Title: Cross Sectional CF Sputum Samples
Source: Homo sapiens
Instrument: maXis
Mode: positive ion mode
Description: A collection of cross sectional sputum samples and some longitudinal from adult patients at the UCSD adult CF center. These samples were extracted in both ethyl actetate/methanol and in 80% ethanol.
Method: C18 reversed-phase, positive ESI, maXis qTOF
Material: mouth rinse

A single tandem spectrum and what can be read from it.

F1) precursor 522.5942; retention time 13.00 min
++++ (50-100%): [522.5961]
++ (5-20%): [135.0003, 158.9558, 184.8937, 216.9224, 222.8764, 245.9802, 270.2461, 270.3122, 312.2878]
Tentative composition C36H76N+. This scan alone may not settle the call.
